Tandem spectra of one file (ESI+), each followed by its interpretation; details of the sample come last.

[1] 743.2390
271.0590	999	C15H11O5+
272.0629	146
273.0742	174	C15H13O5+
274.0779	32
313.0724	31
433.1114	339	C21H21O10+
434.1183	55
Best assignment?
Likely formula C33H42O19 ([M+H]+, ion C33H43O19+). This scan alone may not settle the call. Confidence 0.79. RT = 212 s.
Ranked candidates for C33H42O19 [M+H]+: CC1OC(OCC2OC(Oc3cc(O)c4c(c3)OC(c3ccc(OC5OC(CO)C(O)C(O)C5O)cc3)CC4=O)C(O)C(O)C2O)C(O)C(O)C1O 0.06; CC1OC(OC2C(Oc3cc(O)c4c(c3)OC(c3ccc(O)cc3)CC4=O)OC(COC3OC(CO)C(O)C(O)C3O)C(O)C2O)C(O)C(O)C1O (in silico) 0.06; CC1OC(OC2C(Oc3cc(O)c4c(c3)OC(c3ccc(O)cc3)CC4=O)OC(CO)C(O)C2O)C(O)C(O)C1OC1OC(CO)C(O)C(O)C1O 0.04; CC1OC(OC2C(Oc3cc(O)c4c(c3)OC(c3ccc(OC5OC(CO)C(O)C(O)C5O)cc3)CC4=O)OC(CO)C(O)C2O)C(O)C(O)C1O 0.03; other 0.81

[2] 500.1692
105.0691	97	C8H9+
133.0644	277	C9H9O+
161.0591	999	C10H9O2+
162.0198	72
162.0615	108
179.0485	151
193.0489	66	C10H9O4+
193.0849	332	C11H13O3+
233.0590	57
308.0916	80
Best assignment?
Tentatively S-sinapylglutathione, COc1cc(C=CCSCC(NC(=O)CCC(N)C(=O)O)C(=O)NCC(=O)O)cc(OC)c1O or a related isomer (C21H29N3O9S, [M+H]+). Confidence 0.50. RT = 214 s.
Ranked candidates for C21H29N3O9S [M+H]+: S-sinapylglutathione, COc1cc(C=CCSCC(NC(=O)CCC(N)C(=O)O)C(=O)NCC(=O)O)cc(OC)c1O 0.43; sinapyl-glutathione, COc1cc(C=CCNC(CCC(=O)NC(CS)C(=O)NCC(=O)O)C(=O)O)cc(OC)c1O 0.06; other 0.51

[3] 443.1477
105.0703	67	C8H9+
122.0265	66	C3H8NO2S+
133.0627	202
134.0707	42
161.0588	999	C10H9O2+
162.0620	71
177.0535	46	C10H9O3+
193.0837	222
194.0883	55
251.0686	84
Best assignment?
Likely formula C19H26N2O8S ([M+H]+, ion C19H27N2O8S+). Confidence 0.88. RT = 218 s.
Ranked candidates for C19H26N2O8S [M+H]+: N-gamma-glutamyl-S-sinapyl-cysteine, COc1cc(C=CCSCC(NC(=O)CCC(N)C(=O)O)C(=O)O)cc(OC)c1O 0.27; other 0.73

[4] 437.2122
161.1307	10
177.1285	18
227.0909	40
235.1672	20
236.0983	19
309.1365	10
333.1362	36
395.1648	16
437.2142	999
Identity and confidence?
The ion is C21H34NaO8+. Another ion of the same compound would help confirm this. RT = 220 s

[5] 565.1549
283.0597	309	C16H11O5+
313.0701	999	C17H13O6+
314.0736	175
337.0708	282	C19H13O6+
379.0808	141
397.0915	354	C21H17O8+
415.1024	440	C21H19O9+
433.1133	655	C21H21O10+
434.1175	147
565.1549	209	precursor
Annotation?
Tentatively O=c1cc(-c2ccc(O)cc2)oc2c(C3OC(CO)C(O)C(O)C3OC3OC(CO)C(O)C3O)c(O)cc(O)c12 or a related isomer (C26H28O14, [M+H]+). Confidence 0.52. RT = 222 s.
Ranked candidates for C26H28O14 [M+H]+: Isovitexin 2''-O-arabinoside, O=c1cc(-c2ccc(O)cc2)oc2cc(O)c(C3OC(CO)C(O)C(O)C3OC3OCC(O)C(O)C3O)c(O)c12 0.10; O=c1cc(-c2ccc(O)cc2)oc2c(C3OC(CO)C(O)C(O)C3OC3OCC(O)C(O)C3O)c(O)cc(O)c12 0.06; O=c1cc(-c2ccc(O)cc2)oc2c(C3OC(CO)C(O)C(O)C3OC3OC(CO)C(O)C3O)c(O)cc(O)c12 0.04; other 0.80

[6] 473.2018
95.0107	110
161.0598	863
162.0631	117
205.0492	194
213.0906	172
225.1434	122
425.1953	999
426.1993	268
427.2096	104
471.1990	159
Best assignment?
The ion is C22H33O11+. This scan alone may not settle the call. Much of the strong signal is not assigned to this ion. RT = 223 s

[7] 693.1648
177.0506	36
225.0134	40
329.0850	127
469.1062	135
491.1388	213	C20H27O14+
492.1404	46
531.1108	999
532.1157	375
533.1116	37
693.1627	941	precursor
What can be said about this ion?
Tentatively COc1cc(-c2oc3cc(O)cc(O)c3c(=O)c2OC2OC(COC3OC(CO)C(O)C(O)C3O)C(O)C(O)C2O)cc(OC)c1O or a related isomer (C29H34O18, [M+Na]+). This scan alone may not settle the call. Confidence 0.51. RT = 231 s.
Ranked candidates for C29H34O18 [M+Na]+: COc1cc(-c2oc3cc(O)c(OC)c(O)c3c(=O)c2OC2OC(COC3OC(CO)C(O)C(O)C3O)C(O)C(O)C2O)ccc1O 0.09; COc1cc(-c2oc3cc(O)cc(O)c3c(=O)c2OC2OC(COC3OC(CO)C(O)C(O)C3O)C(O)C(O)C2O)cc(OC)c1O 0.06; other 0.85

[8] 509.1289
109.0276	33
127.0386	113	C6H7O3+
203.0333	999	C11H7O4+
204.0364	120
Best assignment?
Tentatively CC(O)(CC(=O)O)CC(=O)OCC1OC(Oc2c3ccoc3cc3oc(=O)ccc23)C(O)C(O)C1O or a related isomer (C23H24O13, [M+H]+). Confidence 0.70. RT = 244 s.
Ranked candidates for C23H24O13 [M+H]+: CC(O)(CC(=O)O)CC(=O)OCC1OC(Oc2c3ccoc3cc3oc(=O)ccc23)C(O)C(O)C1O 0.70; other 0.30

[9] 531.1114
203.0328	89	C11H7O4+
225.0150	107	C11H6NaO4+
226.0184	42
329.0835	293	C12H18NaO9+
330.0842	37
469.1107	278	C22H22NaO10+
470.1112	98
471.0912	33	C23H19O11+
513.1063	33
531.1100	999	precursor
What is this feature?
Tentative composition C23H24NaO13+. Confidence 0.76. RT = 245 s.
Ranked candidates for C23H24O13 [M+Na]+: CC(O)(CC(=O)O)CC(=O)OCC1OC(Oc2c3ccoc3cc3oc(=O)ccc23)C(O)C(O)C1O 0.30; other 0.70

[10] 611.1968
129.0539	35
153.0178	205	C7H5O4+
177.0542	90	C10H9O3+
195.0274	67	C9H7O5+
263.0528	33
303.0857	999	C16H15O6+
304.0897	159
What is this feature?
Tentatively Hesperidin, COc1ccc(C2CC(=O)c3c(O)cc(OC4OC(COC5OC(C)C(O)C(O)C5O)C(O)C(O)C4O)cc3O2)cc1O or a related isomer (C28H34O15, [M+H]+). Confidence 0.52. RT = 247 s.
Ranked candidates for C28H34O15 [M+H]+: Hesperidin, COc1ccc(C2CC(=O)c3c(O)cc(OC4OC(COC5OC(C)C(O)C(O)C5O)C(O)C(O)C4O)cc3O2)cc1O 0.52; Neohesperidin, COc1ccc(C2CC(=O)c3c(O)cc(OC4OC(CO)C(O)C(O)C4OC4OC(C)C(O)C(O)C4O)cc3O2)cc1O 0.15; other 0.33

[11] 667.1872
85.0288	39
127.0383	71	C6H7O3+
129.0540	34
153.0178	374	C7H5O4+
273.0753	999	C15H13O5+
274.0786	164
Which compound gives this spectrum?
Tentatively 6''-O-Malonylnaringin, CC1OC(OC2C(Oc3cc(O)c4c(c3)OC(c3ccc(O)cc3)CC4=O)OC(COC(=O)CC(=O)O)C(O)C2O)C(O)C(O)C1O or a related isomer (C30H34O17, [M+H]+). Confidence 0.52. RT = 255 s.
Ranked candidates for C30H34O17 [M+H]+: 6''-O-Malonylnaringin, CC1OC(OC2C(Oc3cc(O)c4c(c3)OC(c3ccc(O)cc3)CC4=O)OC(COC(=O)CC(=O)O)C(O)C2O)C(O)C(O)C1O 0.34; other 0.66

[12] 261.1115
103.0548	96	C8H7+
131.0488	999	C9H7O+
132.0522	107
159.0445	82	C10H7O2+
161.0608	51
175.0399	39
189.0534	730	C11H9O3+
190.0577	67
Which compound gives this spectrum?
Tentatively Isomeranzin, COc1ccc2ccc(=O)oc2c1CC(=O)C(C)C or a related isomer (C15H16O4, [M+H]+). Confidence 0.56. RT = 259 s.
Ranked candidates: Meranzin, COc1ccc2ccc(=O)oc2c1CC(O)C(C)(C)O as [M+H-H2O]+ 0.13; Isomeranzin, COc1ccc2ccc(=O)oc2c1CC(=O)C(C)C as [M+H]+ 0.09; Meranzin, COc1ccc2ccc(=O)oc2c1CC1OC1(C)C as [M+H]+ 0.08; other 0.70

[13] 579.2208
127.0388	59	C6H7O3+
145.0491	40
153.0175	246	C7H5O4+
154.0196	38
171.0300	41
195.0277	44	C9H7O5+
273.0747	619	C15H13O5+
274.0792	87
301.1042	999	C15H18NaO5+
302.1091	210
What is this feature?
Tentative composition C30H36NaO10+. Confidence 0.67. RT = 259 s

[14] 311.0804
92.0496	92	C6H6N+ from *c1ccc(N)cc1
108.0447	387	C6H6NO+
154.0609	113	C6H8N3O2+ from *Nc1cc(OC)nc(OC)n1
155.0677	71
156.0107	338	C6H6NO2S+ from *S(=O)(=O)c1ccc(N)cc1
156.0762	999	C6H10N3O2+ from *Nc1cc(OC)nc(OC)n1
173.0569	73
218.0227	72	C6H8N3O4S+ from *S(=O)(=O)Nc1cc(OC)nc(OC)n1
245.1011	81	C12H13N4O2+
311.0796	127	precursor
What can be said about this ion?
Likely Sulfadimethoxine, COc1cc(NS(=O)(=O)c2ccc(N)cc2)nc(OC)n1 (C12H14N4O4S, [M+H]+). Confidence 0.79. RT = 262 s.
Ranked candidates for C12H14N4O4S [M+H]+: Sulfadimethoxine, COc1cc(NS(=O)(=O)c2ccc(N)cc2)nc(OC)n1 0.79; sulphamoprine, COc1cc(OC)nc(NS(=O)(=O)c2ccc(N)cc2)n1 0.09; Sulfadoxine, COc1ncnc(NS(=O)(=O)c2ccc(N)cc2)c1OC 0.05; other 0.07

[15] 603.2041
243.0463	107	C8H12NaO7+
287.0348	220	C9H12NaO9+
355.1557	134
397.1829	199
441.1757	136	C21H29O10+
442.1796	110
517.2055	119
559.2130	491	C27H36NaO11+
560.2151	98
603.2042	999	precursor
Identity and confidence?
Tentative composition C28H36NaO13+. Confidence 0.80. RT = 295 s

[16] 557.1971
185.0405	115	C6H10NaO5+
201.0355	999	C6H10NaO6+
202.0410	106
297.1333	44	C15H21O6+
355.1719	190	C16H28NaO7+
356.1810	318
357.1857	77
388.1698	157
389.1778	81
557.2009	818	precursor
What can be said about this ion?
Tentative composition C27H34NaO11+. Confidence 0.62. RT = 303 s.
Ranked candidates for C27H34O11 [M+Na]+: CC(=CCOc1c2ccoc2cc2oc(=O)ccc12)CCC(OC1OC(CO)C(O)C(O)C1O)C(C)(C)O 0.11; other 0.89

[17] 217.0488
118.0414	51
131.0490	57	C9H7O+
146.0315	44
174.0301	397	C10H6O3+•
175.0314	44
178.0221	56
202.0257	999	C11H6O4+•
203.0298	65
217.0525	141
Which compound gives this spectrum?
Likely Bergapten, COc1c2ccoc2cc2oc(=O)ccc12 or a close isomer (C12H8O4, [M+H]+). Confidence 0.75. RT = 312 s.
Ranked candidates for C12H8O4 [M+H]+: Bergapten, COc1c2ccoc2cc2oc(=O)ccc12 0.46; methoxsalen, COc1c2occc2cc2ccc(=O)oc12 0.06; 4-methoxyfuro[2,3-f]chromen-7-one, COc1cc2oc(=O)ccc2c2occc12 0.06; other 0.42

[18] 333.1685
107.0850	73	C8H11+
135.1145	135
153.1268	114	C10H17O+
163.0378	999	C9H7O3+
164.0400	69
175.0377	34
199.0371	47
201.0534	38
203.0324	71	C11H7O4+
204.0393	40
Best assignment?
[M+H]+ of C19H24O5; best candidate, uncertain: Marmin, CC(=CCOc1ccc2ccc(=O)oc2c1)CCC(O)C(C)(C)O. Confidence 0.61. RT = 312 s.
Ranked candidates for C19H24O5 [M+H]+: Marmin, CC(=CCOc1ccc2ccc(=O)oc2c1)CCC(O)C(C)(C)O 0.61; other 0.39

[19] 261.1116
103.0542	102	C8H7+
131.0488	999	C9H7O+
132.0520	107
159.0436	100	C10H7O2+
161.0599	50	C10H9O2+
189.0542	753	C11H9O3+
190.0581	68
Best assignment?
Tentatively Isomeranzin, COc1ccc2ccc(=O)oc2c1CC(=O)C(C)C or a related isomer (C15H16O4, [M+H]+). Confidence 0.56. RT = 322 s.
Ranked candidates: Meranzin, COc1ccc2ccc(=O)oc2c1CC(O)C(C)(C)O as [M+H-H2O]+ 0.13; Isomeranzin, COc1ccc2ccc(=O)oc2c1CC(=O)C(C)C as [M+H]+ 0.09; Meranzin, COc1ccc2ccc(=O)oc2c1CC1OC1(C)C as [M+H]+ 0.08; other 0.70

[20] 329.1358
283.0922	150	C15H16NaO4+
284.0958	27
329.1352	999	precursor
Annotation?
[M+Na]+ of C17H22O5; best candidate, uncertain: CCOC(C)(C)C(O)Cc1c(OC)ccc2ccc(=O)oc12. Another ion of the same compound would help confirm this. Confidence 0.65. RT = 323 s

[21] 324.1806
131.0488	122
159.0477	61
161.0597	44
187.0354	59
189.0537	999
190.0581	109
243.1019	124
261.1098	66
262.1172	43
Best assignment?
The ion is C17H26NO5+. Much of the strong signal is not assigned to this ion. RT = 323 s

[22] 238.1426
109.0659	98
119.0869	68
136.1110	407	C9H14N+
137.0950	84	C9H13O+
148.0740	218
149.0826	56
150.1282	60	C10H16N+
178.1219	999	C11H16NO+
179.1248	75
238.1433	44	precursor
What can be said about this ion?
Likely formula C13H19NO3 ([M+H]+, ion C13H20NO3+). Confidence 0.86. RT = 324 s

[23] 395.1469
126.0651	180
135.0763	98
158.0547	86
193.1190	102	C10H18NaO2+
194.1269	626
195.1315	63
224.0081	297
225.0149	428	C11H6NaO4+
226.1175	133
395.1475	999	precursor
Which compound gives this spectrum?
The ion is C21H24NaO6+. Confidence 1.00. RT = 334 s

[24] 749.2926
240.0024	99
377.1351	412
378.1393	112
395.1461	317
547.2678	168
548.2742	290
578.1547	829	C32H27NaO9+•
579.1605	433
580.1625	106
749.2933	999	precursor
Best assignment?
Tentatively CC(=CCOc1c2c(cc3occc13)OC1(C=C2)OC(CCC(C)=CCOc2c3ccoc3cc3oc(=O)ccc23)C(C)(C)O1)CCC(O)C(C)(C)O or a related isomer (C42H46O11, [M+Na]+). Confidence 0.51. RT = 477 s.
Ranked candidates for C42H46O11 [M+Na]+: CC(=CCOc1c2c(cc3occc13)OC1(C=C2)OC(CCC(C)=CCOc2c3ccoc3cc3oc(=O)ccc23)C(C)(C)O1)CCC(O)C(C)(C)O 0.37; Paradisin A, CC(=CCOc1c2ccoc2cc2oc(=O)ccc12)CCC(OC(C)(C)C(O)CCC(C)=CCOc1c2ccoc2cc2oc(=O)ccc12)C(C)(C)O 0.19; CC(=CCOc1c2c(cc3ccoc13)OC1(C=C2)OC(CCC(C)=CCOc2c3ccoc3cc3oc(=O)ccc23)C(C)(C)O1)CCC(O)C(C)(C)O 0.04; other 0.40

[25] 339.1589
147.0434	137	C9H7O2+
159.0431	66	C10H7O2+
203.0334	999	C11H7O4+ from *Oc1c2ccoc2cc2oc(=O)ccc12
204.0368	106
Best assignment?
Likely Bergamottin, CC(C)=CCCC(C)=CCOc1c2ccoc2cc2oc(=O)ccc12 (C21H22O4, [M+H]+). Confidence 0.72. RT = 480 s.
Ranked candidates for C21H22O4 [M+H]+: Bergamottin, CC(C)=CCCC(C)=CCOc1c2ccoc2cc2oc(=O)ccc12 0.72; other 0.28

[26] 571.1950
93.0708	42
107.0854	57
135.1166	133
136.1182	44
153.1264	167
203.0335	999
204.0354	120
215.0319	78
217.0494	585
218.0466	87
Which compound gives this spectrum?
Fragments with one fitting formula: 135.1166 C10H15+, 107.0854 C8H11+. RT = 492 s

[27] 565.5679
281.2922	163
282.2787	999	C18H36NO+
283.2809	225
299.3056	258	C18H39N2O+
300.3073	54
309.3245	149	C20H41N2+
310.3102	932	C20H40NO+
311.3127	244
327.3365	204	C20H43N2O+
565.5688	73	precursor
Identity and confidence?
Tentatively N-[2-(hexadecanoylamino)ethyl]octadecanamide, CCCCCCCCCCCCCCCCCC(=O)NCCNC(=O)CCCCCCCCCCCCCCC or a related isomer (C36H72N2O2, [M+H]+). Class: Fatty Acyls. Confidence 0.52. RT = 534 s.
Ranked candidates for C36H72N2O2 [M+H]+: N-[2-(hexadecanoylamino)ethyl]octadecanamide, CCCCCCCCCCCCCCCCCC(=O)NCCNC(=O)CCCCCCCCCCCCCCC 0.43; other 0.57

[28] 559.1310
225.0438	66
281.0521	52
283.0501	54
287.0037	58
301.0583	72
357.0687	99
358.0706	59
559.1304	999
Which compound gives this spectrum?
Likely siloxane background ion. This scan alone may not settle the call. Confidence 0.93. RT = 537 s

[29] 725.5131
121.1000	62	C9H13+
137.1247	68
153.1267	68	C10H17O+
183.0424	112	C12H7O2+
263.2386	197
337.2721	203	C21H37O3+
597.4906	97
599.5025	999	C39H67O4+
600.5075	592	C39H68O4+•
601.5129	174
Which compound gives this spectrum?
Likely formula C41H73O8P ([M+H]+, ion C41H74O8P+). Confidence 0.96. RT = 569 s.
Ranked candidates for C41H73O8P [M+H]+: CCCCCC=CCC=CCCCCCCCC(=O)OCC(COP(=O)(O)OCC)OC(=O)CCCCCCCC=CCC=CCCCCC 0.30; CCC=CCC=CCC=CCCCCCCCCCC(=O)OC(COC(=O)CCCCCCCC=CCCCCCC)COP(=O)(O)OCC 0.09; other 0.61

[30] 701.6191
105.0698	38
131.0846	42	C10H11+
355.2997	99	C25H39O+
384.3257	999	C26H42NO+
385.3295	275
386.3357	42
401.3532	373	C26H45N2O+
402.3564	126
665.5981	230	C44H77N2O2+
666.5996	118
Best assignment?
Tentative composition C44H81N2O4+. Class: Fatty Acyls. Confidence 0.67. RT = 575 s.
Ranked candidates for C44H80N2O4 [M+H]+: CCCCCCC(O)CCCCCCCCCCC(=O)NCc1cccc(CNC(=O)CCCCCCCCCCC(O)CCCCCC)c1 0.28; CCCCCCC(O)CCCCCCCCCCC(=O)NCc1ccc(CNC(=O)CCCCCCCCCCC(O)CCCCCC)cc1 0.17; CCCCCCCC(O)CCCCCCCCCC(=O)NCc1cccc(CNC(=O)CCCCCCCCCC(O)CCCCCCC)c1 0.03; other 0.52

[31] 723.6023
95.0850	20	C7H11+
121.0982	11
183.0361	17	C5H8N2NaO4+
245.2242	14
263.2361	31	C18H31O+
337.2714	48
597.4780	10
599.5036	211	C39H67O4+
600.5062	62
723.6005	999	precursor
What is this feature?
Tentative composition C44H80N2NaO4+. Another ion of the same compound would help confirm this. Confidence 0.57. RT = 576 s

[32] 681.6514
100.1110	56	C6H14N+
364.3592	187
365.3611	49
381.3845	999	C24H49N2O+
382.3866	297
645.6299	696	C42H81N2O2+
646.6340	379
647.6383	80
663.6401	77	C42H83N2O3+
664.6436	33
What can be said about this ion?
Tentatively CCCCCCC(O)CCCCCCCCCCC(=O)NCCCCCCNC(=O)CCCCCCCCCCC(O)CCCCCC or a related isomer (C42H84N2O4, [M+H]+). Confidence 0.51. RT = 579 s.
Ranked candidates for C42H84N2O4 [M+H]+: CCCCCCC(O)CCCCCCCCCCC(=O)NCCCCCCNC(=O)CCCCCCCCCCC(O)CCCCCC 0.51; CCCCCCCCC(O)CCCCCCCCC(=O)NCCCCCCNC(=O)CCCCCCCCC(O)CCCCCCCC 0.04; other 0.45

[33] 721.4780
148.9964	288	C2H7NaO4P+
263.2369	134	C18H31O+
337.2743	145	C21H37O3+
577.5115	131
595.4711	214
597.4832	135	C37H66NaO4+
598.4937	126	C37H67NaO4+•
599.5043	999
600.5022	176
721.4827	337	precursor
What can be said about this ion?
Tentative composition C39H71NaO8P+. Confidence 0.88. RT = 597 s

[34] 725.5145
148.9970	80
183.0433	114	C12H7O2+
263.2374	126	C18H31O+
337.2708	155	C21H37O3+
597.4935	81
599.5046	999	C39H67O4+
600.5077	392
601.5119	148
722.4769	89
723.4889	76
Which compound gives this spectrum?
Likely formula C41H73O8P ([M+H]+, ion C41H74O8P+). Confidence 0.96. RT = 600 s.
Ranked candidates for C41H73O8P [M+H]+: CCCCCC=CCC=CCCCCCCCC(=O)OCC(COP(=O)(O)OCC)OC(=O)CCCCCCCC=CCC=CCCCCC 0.30; CCC=CCC=CCC=CCCCCCCCCCC(=O)OC(COC(=O)CCCCCCCC=CCCCCCC)COP(=O)(O)OCC 0.09; other 0.61

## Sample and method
Source given for the study: food metagenome
Acquired on: maXis
Run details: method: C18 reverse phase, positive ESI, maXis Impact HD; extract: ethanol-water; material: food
Dataset: GFOP - Food - Plate1-26;28
MassIVE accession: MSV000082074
